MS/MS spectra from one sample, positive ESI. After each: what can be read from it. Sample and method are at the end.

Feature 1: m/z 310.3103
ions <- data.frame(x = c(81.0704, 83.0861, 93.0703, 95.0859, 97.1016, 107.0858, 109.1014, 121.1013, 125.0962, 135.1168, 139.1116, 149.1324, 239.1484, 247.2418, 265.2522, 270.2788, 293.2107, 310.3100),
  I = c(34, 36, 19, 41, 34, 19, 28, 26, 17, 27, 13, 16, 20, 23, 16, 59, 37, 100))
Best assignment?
Mass differences fit C2H7N to 265.2522. Main product ions: 270.2788 C17H36NO+, 95.0859 C7H11+, 83.0861 C6H11+, 81.0704 C6H9+. Best ion formula, uncertain: C20H40NO+. Elutes at 5.8 min.

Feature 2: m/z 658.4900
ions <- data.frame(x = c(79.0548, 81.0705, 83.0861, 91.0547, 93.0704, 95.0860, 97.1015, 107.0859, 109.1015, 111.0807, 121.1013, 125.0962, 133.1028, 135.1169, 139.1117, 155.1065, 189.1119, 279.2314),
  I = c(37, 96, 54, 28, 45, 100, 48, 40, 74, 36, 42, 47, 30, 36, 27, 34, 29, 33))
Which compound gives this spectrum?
Fragments with one fitting formula: 109.1015 C8H13+, 107.0859 C8H11+, 97.1015 C7H13+, 95.0860 C7H11+, 93.0704 C7H9+, 83.0861 C6H11+, 81.0705 C6H9+, 79.0548 C6H7+. Tentative formulas, best first: C36H68NO9+ 0.43. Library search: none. Elutes at 5.7 min.

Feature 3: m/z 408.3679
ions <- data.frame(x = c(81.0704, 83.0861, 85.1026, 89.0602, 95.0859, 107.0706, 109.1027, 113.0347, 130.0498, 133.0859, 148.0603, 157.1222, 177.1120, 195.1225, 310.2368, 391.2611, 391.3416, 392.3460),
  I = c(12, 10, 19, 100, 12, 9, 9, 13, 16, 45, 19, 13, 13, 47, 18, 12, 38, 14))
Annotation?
Mass differences fit NH3 to 391.3416. Main product ions: 391.3416 C22H47O5+, 195.1225 C8H19O5+, 157.1222 C9H17O2+. [M+NH4]+ of C22H46O5; a weak lead is 2-[2-[2-(2-tetradecoxyethoxy)ethoxy]ethoxy]ethanol, CCCCCCCCCCCCCCOCCOCCOCCOCCO or something close to it. Elutes at 5.7 min.
Structure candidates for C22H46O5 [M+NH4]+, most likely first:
2-[2-[2-(2-tetradecoxyethoxy)ethoxy]ethoxy]ethanol, CCCCCCCCCCCCCCOCCOCCOCCOCCO 0.65
other 0.35

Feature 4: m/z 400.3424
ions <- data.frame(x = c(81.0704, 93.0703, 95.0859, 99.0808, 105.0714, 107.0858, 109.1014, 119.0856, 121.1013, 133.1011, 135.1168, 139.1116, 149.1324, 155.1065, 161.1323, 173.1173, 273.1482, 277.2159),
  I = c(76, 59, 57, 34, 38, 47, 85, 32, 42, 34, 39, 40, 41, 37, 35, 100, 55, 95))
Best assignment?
Best ion formula, uncertain: C23H46NO4+. Another ion of the same compound would help confirm this. Elutes at 5.7 min.

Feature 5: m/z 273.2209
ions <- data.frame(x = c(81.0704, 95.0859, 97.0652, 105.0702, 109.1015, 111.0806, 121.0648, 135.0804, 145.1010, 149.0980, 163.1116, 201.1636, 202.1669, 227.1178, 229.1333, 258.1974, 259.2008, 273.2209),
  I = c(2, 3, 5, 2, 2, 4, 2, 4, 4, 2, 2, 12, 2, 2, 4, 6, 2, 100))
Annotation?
Main product ions: 201.1636 C15H21+, 135.0804 C9H11O+, 97.0652 C6H9O+. Ion C19H29O+, likely [M+H]+ of C19H28O; structure open. Elutes at 5.7 min.

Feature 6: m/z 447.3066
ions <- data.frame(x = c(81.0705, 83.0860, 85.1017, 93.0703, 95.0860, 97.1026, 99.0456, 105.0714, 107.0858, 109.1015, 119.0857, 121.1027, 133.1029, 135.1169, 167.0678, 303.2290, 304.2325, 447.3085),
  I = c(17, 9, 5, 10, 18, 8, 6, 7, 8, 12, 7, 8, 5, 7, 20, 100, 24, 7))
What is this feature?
Fragments with one fitting formula: 135.1169 C10H15+, 119.0857 C9H11+, 109.1015 C8H13+, 107.0858 C8H11+, 95.0860 C7H11+, 93.0703 C7H9+, 83.0860 C6H11+, 81.0705 C6H9+. Formula: undetermined. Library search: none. Elutes at 5.8 min.

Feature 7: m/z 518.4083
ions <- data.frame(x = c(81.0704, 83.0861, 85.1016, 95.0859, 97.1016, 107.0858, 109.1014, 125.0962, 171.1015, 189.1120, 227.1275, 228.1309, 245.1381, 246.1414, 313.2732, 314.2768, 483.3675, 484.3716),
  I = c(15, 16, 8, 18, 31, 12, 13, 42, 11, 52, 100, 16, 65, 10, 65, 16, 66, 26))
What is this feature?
Fragments with one fitting formula: 109.1014 C8H13+, 107.0858 C8H11+, 97.1016 C7H13+, 95.0859 C7H11+, 85.1016 C6H13+, 83.0861 C6H11+, 81.0704 C6H9+. Formula: undetermined. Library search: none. Elutes at 5.8 min.

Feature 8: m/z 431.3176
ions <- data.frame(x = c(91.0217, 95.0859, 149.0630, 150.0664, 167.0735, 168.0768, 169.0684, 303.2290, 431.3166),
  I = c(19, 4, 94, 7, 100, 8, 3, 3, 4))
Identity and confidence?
Tentative formulas, best first: C24H47O4S+ 0.10. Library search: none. Elutes at 5.7 min.

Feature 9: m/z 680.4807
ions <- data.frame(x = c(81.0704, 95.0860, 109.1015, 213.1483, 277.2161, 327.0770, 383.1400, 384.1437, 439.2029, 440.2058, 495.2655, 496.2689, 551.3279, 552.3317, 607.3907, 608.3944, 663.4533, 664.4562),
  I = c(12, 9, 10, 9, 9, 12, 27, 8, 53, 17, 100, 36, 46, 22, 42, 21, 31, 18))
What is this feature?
Fragments: 551.3279 C34H48O4P+, 495.2655 C30H40O4P+, 439.2029 C26H32O4P+. Likely Tris(2,4-di-tert-butylphenyl)phosphate, CC(C)(C)c1ccc(OP(=O)(Oc2ccc(C(C)(C)C)cc2C(C)(C)C)Oc2ccc(C(C)(C)C)cc2C(C)(C)C)c(C(C)(C)C)c1 (C42H63O4P, [M+NH4]+). Elutes at 5.8 min.
Structure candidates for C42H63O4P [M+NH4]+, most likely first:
Tris(2,4-di-tert-butylphenyl)phosphate, CC(C)(C)c1ccc(OP(=O)(Oc2ccc(C(C)(C)C)cc2C(C)(C)C)Oc2ccc(C(C)(C)C)cc2C(C)(C)C)c(C(C)(C)C)c1 0.83
other 0.17

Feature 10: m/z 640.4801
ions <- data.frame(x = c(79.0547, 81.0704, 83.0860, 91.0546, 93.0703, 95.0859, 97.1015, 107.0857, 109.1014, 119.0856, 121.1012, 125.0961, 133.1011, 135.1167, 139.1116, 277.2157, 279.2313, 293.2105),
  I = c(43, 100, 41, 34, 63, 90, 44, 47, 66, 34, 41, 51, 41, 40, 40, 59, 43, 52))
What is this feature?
Main product ions: 109.1014 C8H13+, 95.0859 C7H11+, 81.0704 C6H9+. Ion C36H66NO8+, likely [M+NH4]+ of C36H62O8; structure open. Elutes at 5.7 min.

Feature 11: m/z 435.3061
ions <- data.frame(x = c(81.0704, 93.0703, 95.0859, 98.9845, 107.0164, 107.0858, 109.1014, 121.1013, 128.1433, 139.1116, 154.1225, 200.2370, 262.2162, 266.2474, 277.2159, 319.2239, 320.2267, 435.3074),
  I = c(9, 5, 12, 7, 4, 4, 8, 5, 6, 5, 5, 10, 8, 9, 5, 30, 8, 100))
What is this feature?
Fragments with one fitting formula: 128.1433 C8H18N+, 109.1014 C8H13+, 107.0858 C8H11+, 95.0859 C7H11+, 93.0703 C7H9+, 81.0704 C6H9+. Tentative formulas, best first: C21H43N2O7+ 0.24. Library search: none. Elutes at 5.7 min.

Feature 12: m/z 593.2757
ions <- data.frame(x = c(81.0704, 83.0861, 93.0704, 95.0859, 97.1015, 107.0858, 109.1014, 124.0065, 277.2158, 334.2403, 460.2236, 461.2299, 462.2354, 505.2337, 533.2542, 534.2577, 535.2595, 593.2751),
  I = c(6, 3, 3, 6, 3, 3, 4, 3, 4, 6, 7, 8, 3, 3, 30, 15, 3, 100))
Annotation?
Mass differences fit C2H4O2 to 533.2542. Assigned ions: 533.2542 C33H33N4O3+, 460.2236 C27H30N3O4+, 95.0859 C7H11+, 81.0704 C6H9+. Best ion formula, uncertain: C35H37N4O5+. Elutes at 5.7 min.

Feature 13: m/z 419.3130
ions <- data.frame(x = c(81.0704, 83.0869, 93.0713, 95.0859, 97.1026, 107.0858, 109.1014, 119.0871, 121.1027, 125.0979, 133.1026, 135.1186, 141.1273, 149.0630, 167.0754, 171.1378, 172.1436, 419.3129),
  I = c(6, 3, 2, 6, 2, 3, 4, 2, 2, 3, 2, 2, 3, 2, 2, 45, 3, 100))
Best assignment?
Fragments: 171.1378 C10H19O2+, 141.1273 C9H17O+, 109.1014 C8H13+, 107.0858 C8H11+, 95.0859 C7H11+, 81.0704 C6H9+. Best ion formula, uncertain: C24H44NaO4+. Elutes at 5.7 min.

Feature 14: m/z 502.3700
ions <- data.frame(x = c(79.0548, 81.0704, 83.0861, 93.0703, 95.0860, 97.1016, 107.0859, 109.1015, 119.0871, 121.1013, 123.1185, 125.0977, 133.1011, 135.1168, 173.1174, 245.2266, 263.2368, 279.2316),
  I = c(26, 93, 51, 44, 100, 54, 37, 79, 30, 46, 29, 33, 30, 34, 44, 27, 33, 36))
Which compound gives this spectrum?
Fragments with one fitting formula: 173.1174 C9H17O3+, 109.1015 C8H13+, 107.0859 C8H11+, 97.1016 C7H13+, 95.0860 C7H11+, 93.0703 C7H9+, 83.0861 C6H11+, 81.0704 C6H9+. Formula: undetermined. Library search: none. Elutes at 5.7 min.

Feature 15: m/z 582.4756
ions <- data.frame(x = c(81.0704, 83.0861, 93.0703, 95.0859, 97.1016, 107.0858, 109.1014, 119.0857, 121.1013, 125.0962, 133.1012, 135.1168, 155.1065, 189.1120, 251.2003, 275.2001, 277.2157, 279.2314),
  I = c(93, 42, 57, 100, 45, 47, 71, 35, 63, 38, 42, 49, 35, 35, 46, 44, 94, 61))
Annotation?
Fragments with one fitting formula: 135.1168 C10H15+, 109.1014 C8H13+, 107.0858 C8H11+, 97.1016 C7H13+, 95.0859 C7H11+, 93.0703 C7H9+, 83.0861 C6H11+, 81.0704 C6H9+. Formula: undetermined. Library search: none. Elutes at 5.8 min.

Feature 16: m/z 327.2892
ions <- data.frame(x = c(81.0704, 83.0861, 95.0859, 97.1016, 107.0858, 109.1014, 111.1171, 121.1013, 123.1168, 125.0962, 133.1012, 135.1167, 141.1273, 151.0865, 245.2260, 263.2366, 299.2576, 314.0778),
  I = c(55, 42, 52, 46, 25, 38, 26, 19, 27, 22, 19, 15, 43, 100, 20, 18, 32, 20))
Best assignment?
Mass differences fit C2H4 to 299.2576. Assigned ions: 95.0859 C7H11+, 81.0704 C6H9+. Ion C20H39O3+, likely [M+H]+ of C20H38O3; structure open. Elutes at 5.8 min.
Structure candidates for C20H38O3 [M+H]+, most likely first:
ethyl 8-(3-octyloxiran-2-yl)octanoate, CCCCCCCCC1OC1CCCCCCCC(=O)OCC 0.14
other 0.86

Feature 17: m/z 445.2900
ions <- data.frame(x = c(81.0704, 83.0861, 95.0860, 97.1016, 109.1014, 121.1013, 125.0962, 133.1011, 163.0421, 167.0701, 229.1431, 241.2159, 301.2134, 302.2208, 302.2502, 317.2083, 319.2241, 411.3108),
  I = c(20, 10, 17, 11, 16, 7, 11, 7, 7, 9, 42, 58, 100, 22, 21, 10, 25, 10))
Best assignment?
Fragments with one fitting formula: 109.1014 C8H13+, 97.1016 C7H13+, 95.0860 C7H11+, 83.0861 C6H11+, 81.0704 C6H9+. Tentative formulas, best first: C22H41N2O7+ 0.45. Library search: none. Elutes at 5.7 min.

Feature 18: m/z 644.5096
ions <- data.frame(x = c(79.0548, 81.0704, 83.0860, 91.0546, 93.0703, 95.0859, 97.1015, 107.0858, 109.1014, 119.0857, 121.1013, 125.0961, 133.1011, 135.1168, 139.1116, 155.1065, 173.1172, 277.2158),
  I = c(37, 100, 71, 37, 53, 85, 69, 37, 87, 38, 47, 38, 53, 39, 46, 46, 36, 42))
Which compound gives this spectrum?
Main product ions: 109.1014 C8H13+, 95.0859 C7H11+, 81.0704 C6H9+. Best ion formula, uncertain: C36H70NO8+. Elutes at 5.7 min.

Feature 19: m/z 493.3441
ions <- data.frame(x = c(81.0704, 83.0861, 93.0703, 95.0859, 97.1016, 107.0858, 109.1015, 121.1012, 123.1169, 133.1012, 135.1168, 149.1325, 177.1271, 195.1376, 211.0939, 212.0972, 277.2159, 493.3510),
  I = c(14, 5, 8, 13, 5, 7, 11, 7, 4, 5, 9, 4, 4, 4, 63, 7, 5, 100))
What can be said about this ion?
Fragments with one fitting formula: 135.1168 C10H15+, 109.1015 C8H13+, 107.0858 C8H11+, 97.1016 C7H13+, 95.0859 C7H11+, 93.0703 C7H9+, 83.0861 C6H11+, 81.0704 C6H9+. Formula: undetermined. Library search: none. Elutes at 5.7 min.

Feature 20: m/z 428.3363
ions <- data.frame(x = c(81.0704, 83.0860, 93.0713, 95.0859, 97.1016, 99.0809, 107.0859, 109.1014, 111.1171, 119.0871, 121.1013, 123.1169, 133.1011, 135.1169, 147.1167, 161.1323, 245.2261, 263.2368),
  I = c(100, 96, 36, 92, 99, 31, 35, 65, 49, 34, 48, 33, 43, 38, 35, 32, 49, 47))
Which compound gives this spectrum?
Best ion formula, uncertain: C24H46NO5+. Elutes at 5.7 min.

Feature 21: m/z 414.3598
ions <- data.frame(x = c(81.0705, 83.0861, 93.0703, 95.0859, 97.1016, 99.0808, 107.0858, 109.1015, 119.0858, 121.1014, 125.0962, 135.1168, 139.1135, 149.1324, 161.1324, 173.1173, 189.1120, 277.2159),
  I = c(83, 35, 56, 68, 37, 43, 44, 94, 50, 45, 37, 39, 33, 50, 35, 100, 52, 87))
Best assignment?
Fragments with one fitting formula: 173.1173 C9H17O3+, 149.1324 C11H17+, 119.0858 C9H11+, 109.1015 C8H13+, 107.0858 C8H11+, 95.0859 C7H11+, 93.0703 C7H9+, 81.0705 C6H9+. Formula: undetermined. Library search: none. Elutes at 5.8 min.

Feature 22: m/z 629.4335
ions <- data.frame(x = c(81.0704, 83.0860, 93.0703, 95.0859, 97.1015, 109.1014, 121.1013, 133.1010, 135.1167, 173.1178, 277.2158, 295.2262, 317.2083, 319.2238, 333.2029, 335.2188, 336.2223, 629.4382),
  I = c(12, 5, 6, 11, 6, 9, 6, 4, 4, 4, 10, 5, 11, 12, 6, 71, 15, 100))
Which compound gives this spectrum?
Fragments with one fitting formula: 173.1178 C9H17O3+, 135.1167 C10H15+, 109.1014 C8H13+, 97.1015 C7H13+, 95.0859 C7H11+, 93.0703 C7H9+, 83.0860 C6H11+, 81.0704 C6H9+. Formula: undetermined. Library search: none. Elutes at 5.7 min.

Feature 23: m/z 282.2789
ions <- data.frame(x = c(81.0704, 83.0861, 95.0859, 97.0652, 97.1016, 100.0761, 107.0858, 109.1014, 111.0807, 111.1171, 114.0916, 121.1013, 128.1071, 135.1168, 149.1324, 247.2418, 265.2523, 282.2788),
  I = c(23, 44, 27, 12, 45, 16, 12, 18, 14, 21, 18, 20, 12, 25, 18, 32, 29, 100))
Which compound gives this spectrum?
Mass differences fit NH3 to 265.2523, H2O + NH3 to 247.2418. Assigned ions: 97.1016 C7H13+, 83.0861 C6H11+. Tentatively the lipid FA 18:1 amide (C18H35NO, [M+H]+). Elutes at 5.7 min.

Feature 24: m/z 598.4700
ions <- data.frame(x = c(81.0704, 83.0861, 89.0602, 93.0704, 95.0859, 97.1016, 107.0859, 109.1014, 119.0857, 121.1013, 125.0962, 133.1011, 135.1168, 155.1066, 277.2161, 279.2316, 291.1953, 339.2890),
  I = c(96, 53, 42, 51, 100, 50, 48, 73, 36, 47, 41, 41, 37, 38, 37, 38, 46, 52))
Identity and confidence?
Fragments with one fitting formula: 109.1014 C8H13+, 107.0859 C8H11+, 97.1016 C7H13+, 95.0859 C7H11+, 93.0704 C7H9+, 89.0602 C4H9O2+, 83.0861 C6H11+, 81.0704 C6H9+. Commonly read as 89.0602 (polyethylene glycol unit), though other structures fit. Formula: undetermined. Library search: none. Elutes at 5.8 min.

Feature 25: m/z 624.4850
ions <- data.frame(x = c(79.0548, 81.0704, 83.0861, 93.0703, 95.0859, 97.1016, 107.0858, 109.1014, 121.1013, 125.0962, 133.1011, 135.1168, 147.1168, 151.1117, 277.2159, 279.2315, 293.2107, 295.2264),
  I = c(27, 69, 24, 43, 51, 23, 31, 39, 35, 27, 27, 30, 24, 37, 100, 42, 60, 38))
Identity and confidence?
Fragments with one fitting formula: 151.1117 C10H15O+, 135.1168 C10H15+, 109.1014 C8H13+, 107.0858 C8H11+, 95.0859 C7H11+, 93.0703 C7H9+, 81.0704 C6H9+, 79.0548 C6H7+. Tentative formulas, best first: C36H66NO7+ 0.36. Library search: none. Elutes at 5.7 min.

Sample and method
Study organism: Homo sapiens
Instrument: Q Exactive
Preparation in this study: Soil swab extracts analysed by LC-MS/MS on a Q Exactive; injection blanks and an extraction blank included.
Sample: treatment: corpse decomposition; time: 14 days since placement; health: post rupture; setting: pine forest; material: soil beneath corpse left hip
Title: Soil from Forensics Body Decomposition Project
Keywords: Corpse, Swab, Decomposition
MassIVE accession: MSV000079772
